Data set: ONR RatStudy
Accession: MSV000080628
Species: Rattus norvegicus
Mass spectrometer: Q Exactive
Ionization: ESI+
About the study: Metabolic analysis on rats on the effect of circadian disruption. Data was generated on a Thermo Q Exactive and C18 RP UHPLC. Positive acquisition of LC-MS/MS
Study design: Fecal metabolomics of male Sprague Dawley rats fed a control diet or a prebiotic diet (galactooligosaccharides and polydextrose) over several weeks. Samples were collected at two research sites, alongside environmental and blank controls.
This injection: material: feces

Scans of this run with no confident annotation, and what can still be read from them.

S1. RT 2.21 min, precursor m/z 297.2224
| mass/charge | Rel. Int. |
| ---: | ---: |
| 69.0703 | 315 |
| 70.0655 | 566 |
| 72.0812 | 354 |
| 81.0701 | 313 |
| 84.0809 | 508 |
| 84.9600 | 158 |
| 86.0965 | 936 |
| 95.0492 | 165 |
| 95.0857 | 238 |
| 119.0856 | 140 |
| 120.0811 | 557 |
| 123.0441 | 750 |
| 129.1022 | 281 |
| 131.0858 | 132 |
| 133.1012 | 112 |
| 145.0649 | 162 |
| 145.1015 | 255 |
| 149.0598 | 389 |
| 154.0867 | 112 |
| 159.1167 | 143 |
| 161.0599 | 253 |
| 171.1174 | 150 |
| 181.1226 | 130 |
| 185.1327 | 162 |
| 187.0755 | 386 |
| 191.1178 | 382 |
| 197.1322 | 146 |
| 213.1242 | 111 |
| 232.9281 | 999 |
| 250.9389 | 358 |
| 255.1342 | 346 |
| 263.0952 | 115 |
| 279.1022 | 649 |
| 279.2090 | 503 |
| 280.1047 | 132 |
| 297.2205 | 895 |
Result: Small ions: 171.1174 C13H15+, 159.1167 C12H15+, 145.1015 C11H13+, 133.1012 C10H13+, 131.0858 C10H11+, 119.0856 C9H11+, 95.0857 C7H11+, 86.0965 C5H12N+, 84.0809 C5H10N+, 81.0701 C6H9+, 72.0812 C4H10N+, 70.0655 C4H8N+, 69.0703 C5H9+.

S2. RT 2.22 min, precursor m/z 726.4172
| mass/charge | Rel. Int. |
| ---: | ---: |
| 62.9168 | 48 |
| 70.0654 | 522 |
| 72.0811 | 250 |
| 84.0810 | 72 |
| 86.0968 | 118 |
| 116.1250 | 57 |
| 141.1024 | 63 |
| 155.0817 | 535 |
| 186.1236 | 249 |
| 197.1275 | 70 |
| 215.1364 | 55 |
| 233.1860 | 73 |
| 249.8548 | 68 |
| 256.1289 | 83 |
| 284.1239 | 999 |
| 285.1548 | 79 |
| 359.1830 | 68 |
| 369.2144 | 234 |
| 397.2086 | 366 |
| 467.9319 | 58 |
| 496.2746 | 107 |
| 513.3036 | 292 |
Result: Small ions: 86.0968 C5H12N+, 84.0810 C5H10N+, 72.0811 C4H10N+, 70.0654 C4H8N+.

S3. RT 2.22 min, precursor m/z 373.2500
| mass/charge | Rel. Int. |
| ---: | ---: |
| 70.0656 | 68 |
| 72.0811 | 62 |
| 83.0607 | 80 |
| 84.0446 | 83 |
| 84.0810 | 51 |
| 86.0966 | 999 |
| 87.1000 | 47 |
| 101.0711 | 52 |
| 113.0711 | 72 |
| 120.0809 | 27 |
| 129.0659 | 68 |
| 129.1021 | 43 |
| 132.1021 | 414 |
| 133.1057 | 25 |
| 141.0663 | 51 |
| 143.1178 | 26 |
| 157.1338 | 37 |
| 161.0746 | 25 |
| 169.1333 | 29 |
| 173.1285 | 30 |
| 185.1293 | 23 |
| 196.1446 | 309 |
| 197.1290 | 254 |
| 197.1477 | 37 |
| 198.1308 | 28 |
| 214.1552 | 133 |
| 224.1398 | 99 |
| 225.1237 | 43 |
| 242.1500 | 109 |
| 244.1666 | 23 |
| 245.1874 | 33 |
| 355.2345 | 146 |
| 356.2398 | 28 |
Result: Ion formula probably C22H33N2O3+.
Peak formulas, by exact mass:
70.0656 C4H8N+
72.0811 C4H10N+
83.0607 C4H7N2+
84.0446 C4H6NO+
84.0810 C5H10N+
86.0966 C5H12N+
101.0711 C4H9N2O+
113.0711 C5H9N2O+
129.0659 C5H9N2O2+
129.1021 C6H13N2O+
132.1021 C6H14NO2+
141.0663 C6H9N2O2+
197.1290 C10H17N2O2+
225.1237 C11H17N2O3+

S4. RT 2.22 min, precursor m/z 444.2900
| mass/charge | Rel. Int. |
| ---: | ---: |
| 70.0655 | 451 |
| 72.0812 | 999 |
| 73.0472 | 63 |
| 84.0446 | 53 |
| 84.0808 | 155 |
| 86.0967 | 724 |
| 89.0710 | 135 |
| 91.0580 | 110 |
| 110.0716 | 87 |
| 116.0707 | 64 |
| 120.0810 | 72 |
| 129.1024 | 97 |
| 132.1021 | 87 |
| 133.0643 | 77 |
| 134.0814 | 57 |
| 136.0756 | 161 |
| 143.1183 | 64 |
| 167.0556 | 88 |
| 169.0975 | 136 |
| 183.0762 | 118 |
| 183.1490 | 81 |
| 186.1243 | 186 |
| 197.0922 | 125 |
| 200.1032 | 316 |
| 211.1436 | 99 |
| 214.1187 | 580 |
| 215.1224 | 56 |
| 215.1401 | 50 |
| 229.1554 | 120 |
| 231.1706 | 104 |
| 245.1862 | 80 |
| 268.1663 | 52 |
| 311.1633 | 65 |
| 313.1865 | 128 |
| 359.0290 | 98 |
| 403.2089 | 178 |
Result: Small ions: 143.1183 C7H15N2O+, 134.0814 C5H12NO3+, 120.0810 C8H10N+, 116.0707 C5H10NO2+, 89.0710 C3H9N2O+, 86.0967 C5H12N+, 84.0808 C5H10N+, 84.0446 C4H6NO+, 72.0812 C4H10N+, 70.0655 C4H8N+.

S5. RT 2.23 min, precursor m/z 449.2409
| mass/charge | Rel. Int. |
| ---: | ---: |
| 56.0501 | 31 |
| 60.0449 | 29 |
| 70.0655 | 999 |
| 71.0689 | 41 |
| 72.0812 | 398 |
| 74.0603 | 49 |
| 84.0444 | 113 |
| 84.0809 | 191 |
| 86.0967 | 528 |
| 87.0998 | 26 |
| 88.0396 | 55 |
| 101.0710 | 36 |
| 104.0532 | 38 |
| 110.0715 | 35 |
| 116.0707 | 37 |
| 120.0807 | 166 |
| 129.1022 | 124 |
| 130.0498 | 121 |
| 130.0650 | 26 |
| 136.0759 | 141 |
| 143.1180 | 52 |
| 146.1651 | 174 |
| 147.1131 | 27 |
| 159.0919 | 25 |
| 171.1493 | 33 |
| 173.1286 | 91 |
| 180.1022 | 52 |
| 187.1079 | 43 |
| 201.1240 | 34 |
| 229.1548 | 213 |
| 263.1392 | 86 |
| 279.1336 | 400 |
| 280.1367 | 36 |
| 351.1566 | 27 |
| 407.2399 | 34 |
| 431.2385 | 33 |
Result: Ion formula probably C22H33N4O6+.
Peak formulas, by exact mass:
70.0655 C4H8N+
72.0812 C4H10N+
74.0603 C3H8NO+
84.0444 C4H6NO+
84.0809 C5H10N+
86.0967 C5H12N+
88.0396 C3H6NO2+
120.0807 C8H10N+
129.1022 C6H13N2O+
130.0498 C5H8NO3+
136.0759 C8H10NO+
143.1180 C7H15N2O+
146.1651 C7H20N3+
173.1286 C8H17N2O2+
180.1022 C10H14NO2+
187.1079 C8H15N2O3+
229.1548 C11H21N2O3+
263.1392 C14H19N2O3+
279.1336 C14H19N2O4+

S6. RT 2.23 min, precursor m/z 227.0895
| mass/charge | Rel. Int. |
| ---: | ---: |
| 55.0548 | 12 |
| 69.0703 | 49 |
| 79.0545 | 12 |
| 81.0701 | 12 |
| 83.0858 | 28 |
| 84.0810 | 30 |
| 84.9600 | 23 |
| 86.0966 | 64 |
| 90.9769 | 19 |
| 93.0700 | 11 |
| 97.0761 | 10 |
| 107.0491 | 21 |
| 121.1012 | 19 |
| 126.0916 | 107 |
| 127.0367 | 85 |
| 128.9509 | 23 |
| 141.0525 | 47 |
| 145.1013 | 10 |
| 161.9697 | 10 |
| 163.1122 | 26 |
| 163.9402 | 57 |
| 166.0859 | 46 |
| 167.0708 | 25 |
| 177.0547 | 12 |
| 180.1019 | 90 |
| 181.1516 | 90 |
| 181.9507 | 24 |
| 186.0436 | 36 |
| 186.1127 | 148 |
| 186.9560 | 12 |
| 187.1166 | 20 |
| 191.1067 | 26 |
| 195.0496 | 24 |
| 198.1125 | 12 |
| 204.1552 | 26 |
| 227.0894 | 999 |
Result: Small ions: 121.1012 C9H13+, 97.0761 C5H9N2+, 84.0810 C5H10N+, 83.0858 C6H11+, 81.0701 C6H9+, 69.0703 C5H9+, 55.0548 C4H7+.

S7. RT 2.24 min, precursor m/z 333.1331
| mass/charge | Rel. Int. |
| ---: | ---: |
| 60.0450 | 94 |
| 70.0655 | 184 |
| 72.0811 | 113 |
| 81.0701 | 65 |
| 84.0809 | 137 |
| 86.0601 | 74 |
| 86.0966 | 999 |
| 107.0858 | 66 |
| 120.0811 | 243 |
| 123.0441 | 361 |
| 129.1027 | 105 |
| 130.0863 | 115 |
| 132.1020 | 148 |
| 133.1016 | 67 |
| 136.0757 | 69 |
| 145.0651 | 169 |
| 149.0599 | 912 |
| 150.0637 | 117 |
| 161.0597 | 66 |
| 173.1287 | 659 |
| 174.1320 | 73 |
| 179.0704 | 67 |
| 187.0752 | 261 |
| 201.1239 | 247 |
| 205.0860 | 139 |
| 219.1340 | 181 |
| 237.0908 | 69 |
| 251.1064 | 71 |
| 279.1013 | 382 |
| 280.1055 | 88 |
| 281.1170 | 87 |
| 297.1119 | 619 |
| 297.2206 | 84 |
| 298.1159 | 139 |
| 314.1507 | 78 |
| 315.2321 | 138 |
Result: Neutral losses: 2 H2O to 297.1119, 3 H2O to 279.1013, C6H10O4 to 187.0752. Small ions: 133.1016 C10H13+, 129.1027 C6H13N2O+, 120.0811 C8H10N+, 107.0858 C8H11+, 86.0966 C5H12N+, 86.0601 C4H8NO+, 84.0809 C5H10N+, 81.0701 C6H9+, 72.0811 C4H10N+, 70.0655 C4H8N+, 60.0450 C2H6NO+.

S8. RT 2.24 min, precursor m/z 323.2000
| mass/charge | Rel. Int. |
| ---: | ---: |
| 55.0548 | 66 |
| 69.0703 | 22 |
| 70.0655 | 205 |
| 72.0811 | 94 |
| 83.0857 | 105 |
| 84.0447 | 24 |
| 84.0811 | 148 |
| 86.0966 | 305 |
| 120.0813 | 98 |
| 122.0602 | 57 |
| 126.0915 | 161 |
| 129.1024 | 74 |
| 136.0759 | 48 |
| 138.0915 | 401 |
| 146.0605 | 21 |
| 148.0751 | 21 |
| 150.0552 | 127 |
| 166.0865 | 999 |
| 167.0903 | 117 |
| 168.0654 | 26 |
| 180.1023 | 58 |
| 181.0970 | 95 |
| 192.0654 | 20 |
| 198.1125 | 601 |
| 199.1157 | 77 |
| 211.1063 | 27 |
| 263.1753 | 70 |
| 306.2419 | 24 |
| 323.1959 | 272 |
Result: Small ions: 120.0813 C8H10N+, 86.0966 C5H12N+, 84.0811 C5H10N+, 83.0857 C6H11+, 72.0811 C4H10N+, 70.0655 C4H8N+, 55.0548 C4H7+.

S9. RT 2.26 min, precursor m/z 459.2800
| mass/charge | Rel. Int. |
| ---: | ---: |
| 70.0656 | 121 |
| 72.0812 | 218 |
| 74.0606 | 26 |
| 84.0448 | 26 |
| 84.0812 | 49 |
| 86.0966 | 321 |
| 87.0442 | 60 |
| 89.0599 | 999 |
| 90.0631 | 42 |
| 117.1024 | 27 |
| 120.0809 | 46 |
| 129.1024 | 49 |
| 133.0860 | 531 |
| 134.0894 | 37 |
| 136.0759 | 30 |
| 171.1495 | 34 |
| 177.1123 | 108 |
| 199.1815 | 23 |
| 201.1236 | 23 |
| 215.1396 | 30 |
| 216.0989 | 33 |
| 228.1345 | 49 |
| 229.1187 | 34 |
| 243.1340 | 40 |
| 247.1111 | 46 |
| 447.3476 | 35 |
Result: Small ions: 89.0599 C4H9O2+, 87.0442 C4H7O2+, 86.0966 C5H12N+, 72.0812 C4H10N+, 70.0656 C4H8N+.

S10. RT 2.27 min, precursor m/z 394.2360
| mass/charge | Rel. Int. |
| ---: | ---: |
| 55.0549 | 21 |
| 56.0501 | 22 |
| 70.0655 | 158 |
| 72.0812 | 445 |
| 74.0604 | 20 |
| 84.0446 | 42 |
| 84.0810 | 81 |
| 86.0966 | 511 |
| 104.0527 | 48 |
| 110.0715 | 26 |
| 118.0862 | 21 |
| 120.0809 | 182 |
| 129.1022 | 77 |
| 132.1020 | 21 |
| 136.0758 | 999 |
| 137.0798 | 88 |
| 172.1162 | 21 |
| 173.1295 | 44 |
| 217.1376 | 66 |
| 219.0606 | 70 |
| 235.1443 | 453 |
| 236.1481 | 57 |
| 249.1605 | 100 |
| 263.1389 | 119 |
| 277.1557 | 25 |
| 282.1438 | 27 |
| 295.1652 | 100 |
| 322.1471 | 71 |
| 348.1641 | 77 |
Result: C20H32N3O5+; most likely C20H31N3O5 as [M+H]+. No structure assigned.
Peak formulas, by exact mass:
70.0655 C4H8N+
72.0812 C4H10N+
84.0446 C4H6NO+
84.0810 C5H10N+
86.0966 C5H12N+
120.0809 C8H10N+
129.1022 C6H13N2O+
136.0758 C8H10NO+
173.1295 C8H17N2O2+
235.1443 C13H19N2O2+
249.1605 C14H21N2O2+
263.1389 C14H19N2O3+
295.1652 C15H23N2O4+

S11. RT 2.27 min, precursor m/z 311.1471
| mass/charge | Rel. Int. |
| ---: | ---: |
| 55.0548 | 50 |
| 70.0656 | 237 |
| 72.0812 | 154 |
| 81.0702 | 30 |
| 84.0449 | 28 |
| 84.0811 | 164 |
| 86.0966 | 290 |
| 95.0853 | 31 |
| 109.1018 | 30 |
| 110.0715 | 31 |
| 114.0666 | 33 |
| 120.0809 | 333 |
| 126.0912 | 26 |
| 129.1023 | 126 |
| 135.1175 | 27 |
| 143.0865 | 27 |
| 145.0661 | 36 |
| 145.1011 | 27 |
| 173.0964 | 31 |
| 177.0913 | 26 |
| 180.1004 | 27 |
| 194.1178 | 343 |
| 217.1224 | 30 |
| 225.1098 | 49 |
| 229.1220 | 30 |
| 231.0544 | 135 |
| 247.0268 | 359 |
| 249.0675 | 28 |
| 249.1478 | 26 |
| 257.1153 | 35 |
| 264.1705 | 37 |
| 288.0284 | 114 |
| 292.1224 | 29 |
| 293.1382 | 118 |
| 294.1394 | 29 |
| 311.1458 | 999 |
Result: Small ions: 145.1011 C11H13+, 143.0865 C11H11+, 135.1175 C10H15+, 120.0809 C8H10N+, 109.1018 C8H13+, 95.0853 C7H11+, 86.0966 C5H12N+, 84.0811 C5H10N+, 84.0449 C4H6NO+, 81.0702 C6H9+, 72.0812 C4H10N+, 70.0656 C4H8N+, 55.0548 C4H7+.

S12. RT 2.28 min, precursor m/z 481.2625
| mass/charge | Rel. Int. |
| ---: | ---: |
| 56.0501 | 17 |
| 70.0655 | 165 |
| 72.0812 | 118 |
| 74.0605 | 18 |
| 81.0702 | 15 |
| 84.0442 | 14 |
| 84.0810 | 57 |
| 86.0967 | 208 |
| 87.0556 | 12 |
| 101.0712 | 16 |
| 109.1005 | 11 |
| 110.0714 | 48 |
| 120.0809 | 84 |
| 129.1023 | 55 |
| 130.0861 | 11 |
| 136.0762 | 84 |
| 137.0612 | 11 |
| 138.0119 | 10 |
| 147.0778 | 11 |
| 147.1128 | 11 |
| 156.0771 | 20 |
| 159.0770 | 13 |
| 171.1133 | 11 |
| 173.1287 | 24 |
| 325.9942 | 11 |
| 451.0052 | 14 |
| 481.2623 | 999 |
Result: Small ions: 147.1128 C6H15N2O2+, 136.0762 C8H10NO+, 120.0809 C8H10N+, 109.1005 C8H13+, 101.0712 C4H9N2O+, 87.0556 C3H7N2O+, 86.0967 C5H12N+, 84.0810 C5H10N+, 84.0442 C4H6NO+, 81.0702 C6H9+, 74.0605 C3H8NO+, 72.0812 C4H10N+, 70.0655 C4H8N+, 56.0501 C3H6N+.

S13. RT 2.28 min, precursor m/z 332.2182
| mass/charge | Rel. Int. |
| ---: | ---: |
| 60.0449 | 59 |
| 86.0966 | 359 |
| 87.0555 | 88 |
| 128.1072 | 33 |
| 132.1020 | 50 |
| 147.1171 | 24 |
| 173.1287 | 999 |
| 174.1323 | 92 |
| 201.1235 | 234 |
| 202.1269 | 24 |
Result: Tentatively Ser-Ile-Leu, CCC(C)C(NC(=O)C(N)CO)C(=O)NC(CC(C)C)C(=O)O or a related isomer (C15H29N3O5, [M+H]+). Likely class: Carboxylic acids and derivatives.
Ranked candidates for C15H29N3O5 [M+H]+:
Ser-Ile-Ile, CCC(C)C(NC(=O)C(NC(=O)C(N)CO)C(C)CC)C(=O)O: 16%
Ser-Ile-Leu, CCC(C)C(NC(=O)C(N)CO)C(=O)NC(CC(C)C)C(=O)O: 10%
Ser-Leu-Leu, CC(C)CC(NC(=O)C(CC(C)C)NC(=O)C(N)CO)C(=O)O: 4%
Ser-Leu-Ile, CCC(C)C(NC(=O)C(CC(C)C)NC(=O)C(N)CO)C(=O)O: 4%
none of these: 66%
Peak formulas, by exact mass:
60.0449 C2H6NO+
86.0966 C5H12N+
87.0555 C3H7N2O+
132.1020 C6H14NO2+
173.1287 C8H17N2O2+
201.1235 C9H17N2O3+

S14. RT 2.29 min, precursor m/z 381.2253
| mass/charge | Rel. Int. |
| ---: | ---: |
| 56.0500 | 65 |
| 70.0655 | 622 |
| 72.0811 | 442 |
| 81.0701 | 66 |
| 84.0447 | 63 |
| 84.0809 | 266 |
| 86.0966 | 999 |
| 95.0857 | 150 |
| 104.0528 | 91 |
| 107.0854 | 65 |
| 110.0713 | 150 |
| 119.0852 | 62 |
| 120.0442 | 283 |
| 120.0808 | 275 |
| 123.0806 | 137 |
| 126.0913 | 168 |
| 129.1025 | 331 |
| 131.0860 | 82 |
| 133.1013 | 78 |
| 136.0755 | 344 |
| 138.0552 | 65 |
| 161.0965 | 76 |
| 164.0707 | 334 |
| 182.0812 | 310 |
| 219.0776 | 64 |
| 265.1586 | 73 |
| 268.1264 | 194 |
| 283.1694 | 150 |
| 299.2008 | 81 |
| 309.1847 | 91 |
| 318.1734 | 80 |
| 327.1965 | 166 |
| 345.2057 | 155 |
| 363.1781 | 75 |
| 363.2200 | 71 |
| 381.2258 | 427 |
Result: Neutral losses: 2 H2O to 345.2057. Small ions: 133.1013 C10H13+, 131.0860 C10H11+, 120.0808 C8H10N+, 119.0852 C9H11+, 107.0854 C8H11+, 95.0857 C7H11+, 86.0966 C5H12N+, 84.0809 C5H10N+, 84.0447 C4H6NO+, 81.0701 C6H9+, 72.0811 C4H10N+, 70.0655 C4H8N+, 56.0500 C3H6N+.

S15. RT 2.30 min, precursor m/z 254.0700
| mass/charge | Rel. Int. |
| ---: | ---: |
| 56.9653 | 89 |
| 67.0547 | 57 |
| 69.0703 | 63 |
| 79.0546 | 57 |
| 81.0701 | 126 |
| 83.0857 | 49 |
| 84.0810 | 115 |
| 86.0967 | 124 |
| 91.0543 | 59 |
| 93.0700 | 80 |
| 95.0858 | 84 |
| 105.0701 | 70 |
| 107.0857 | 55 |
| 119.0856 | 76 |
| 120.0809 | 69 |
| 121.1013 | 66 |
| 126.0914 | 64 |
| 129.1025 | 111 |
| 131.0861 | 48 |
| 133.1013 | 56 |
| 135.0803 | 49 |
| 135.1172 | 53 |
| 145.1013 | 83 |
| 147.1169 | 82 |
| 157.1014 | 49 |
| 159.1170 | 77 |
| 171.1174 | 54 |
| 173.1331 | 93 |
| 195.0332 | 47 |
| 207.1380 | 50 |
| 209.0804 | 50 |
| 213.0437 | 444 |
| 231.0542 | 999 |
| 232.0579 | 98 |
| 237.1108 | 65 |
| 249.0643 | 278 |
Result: Small ions: 121.1013 C9H13+, 120.0809 C8H10N+, 119.0856 C9H11+, 107.0857 C8H11+, 105.0701 C8H9+, 95.0858 C7H11+, 93.0700 C7H9+, 91.0543 C7H7+, 86.0967 C5H12N+, 84.0810 C5H10N+, 81.0701 C6H9+, 79.0546 C6H7+, 69.0703 C5H9+, 67.0547 C5H7+.
